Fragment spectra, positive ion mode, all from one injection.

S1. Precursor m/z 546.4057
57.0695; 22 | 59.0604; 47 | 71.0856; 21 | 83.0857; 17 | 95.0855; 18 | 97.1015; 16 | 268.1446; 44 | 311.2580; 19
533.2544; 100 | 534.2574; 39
By mass alone: 97.1015 C7H13+, 95.0855 C7H11+, 83.0857 C6H11+, 71.0856 C5H11+, 59.0604 C2H7N2+, 57.0695 C4H9+. Eluted at 15.6 min.

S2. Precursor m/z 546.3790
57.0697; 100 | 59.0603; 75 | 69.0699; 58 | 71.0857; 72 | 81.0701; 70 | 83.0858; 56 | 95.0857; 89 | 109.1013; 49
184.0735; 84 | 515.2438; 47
By mass alone: 109.1013 C8H13+, 95.0857 C7H11+, 83.0858 C6H11+, 81.0701 C6H9+, 71.0857 C5H11+, 69.0699 C5H9+, 59.0603 C2H7N2+, 57.0697 C4H9+. Eluted at 15.6 min.

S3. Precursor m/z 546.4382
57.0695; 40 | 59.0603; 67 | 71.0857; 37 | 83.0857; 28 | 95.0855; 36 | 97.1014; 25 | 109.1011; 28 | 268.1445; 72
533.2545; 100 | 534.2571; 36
By mass alone: 109.1011 C8H13+, 97.1014 C7H13+, 95.0855 C7H11+, 83.0857 C6H11+, 71.0857 C5H11+, 59.0603 C2H7N2+, 57.0695 C4H9+. Eluted at 15.6 min.

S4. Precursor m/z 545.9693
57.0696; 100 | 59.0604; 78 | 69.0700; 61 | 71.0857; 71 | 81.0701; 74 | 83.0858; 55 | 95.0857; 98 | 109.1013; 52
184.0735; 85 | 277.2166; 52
By mass alone: 109.1013 C8H13+, 95.0857 C7H11+, 83.0858 C6H11+, 81.0701 C6H9+, 71.0857 C5H11+, 69.0700 C5H9+, 59.0604 C2H7N2+, 57.0696 C4H9+. Eluted at 15.6 min.

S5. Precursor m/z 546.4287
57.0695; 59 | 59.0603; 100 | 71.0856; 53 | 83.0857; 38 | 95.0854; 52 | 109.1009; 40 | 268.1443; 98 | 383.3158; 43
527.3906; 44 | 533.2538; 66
By mass alone: 109.1009 C8H13+, 95.0854 C7H11+, 83.0857 C6H11+, 71.0856 C5H11+, 59.0603 C2H7N2+, 57.0695 C4H9+. Eluted at 15.6 min.

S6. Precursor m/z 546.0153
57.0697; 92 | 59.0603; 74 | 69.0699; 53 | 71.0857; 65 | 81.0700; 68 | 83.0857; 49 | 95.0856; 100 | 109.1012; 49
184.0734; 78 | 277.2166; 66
By mass alone: 109.1012 C8H13+, 95.0856 C7H11+, 83.0857 C6H11+, 81.0700 C6H9+, 71.0857 C5H11+, 69.0699 C5H9+, 59.0603 C2H7N2+, 57.0697 C4H9+. Eluted at 15.6 min.

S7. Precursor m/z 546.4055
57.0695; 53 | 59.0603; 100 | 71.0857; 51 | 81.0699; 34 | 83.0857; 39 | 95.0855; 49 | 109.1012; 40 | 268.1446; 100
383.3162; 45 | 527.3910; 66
By mass alone: 109.1012 C8H13+, 95.0855 C7H11+, 83.0857 C6H11+, 81.0699 C6H9+, 71.0857 C5H11+, 59.0603 C2H7N2+, 57.0695 C4H9+. Eluted at 15.6 min.

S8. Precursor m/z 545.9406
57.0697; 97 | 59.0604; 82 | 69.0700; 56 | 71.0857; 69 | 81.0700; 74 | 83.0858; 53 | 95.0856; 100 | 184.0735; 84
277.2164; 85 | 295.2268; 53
By mass alone: 95.0856 C7H11+, 83.0858 C6H11+, 81.0700 C6H9+, 71.0857 C5H11+, 69.0700 C5H9+, 59.0604 C2H7N2+, 57.0697 C4H9+. Eluted at 15.6 min.

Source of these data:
Source given for the study: Water
Study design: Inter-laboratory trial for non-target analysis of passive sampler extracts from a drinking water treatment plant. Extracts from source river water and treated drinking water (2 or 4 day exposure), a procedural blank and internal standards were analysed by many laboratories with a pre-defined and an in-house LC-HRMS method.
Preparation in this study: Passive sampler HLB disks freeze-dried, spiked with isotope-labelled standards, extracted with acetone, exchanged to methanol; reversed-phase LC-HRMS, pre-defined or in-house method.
Material: river water passive sampler extract
Method: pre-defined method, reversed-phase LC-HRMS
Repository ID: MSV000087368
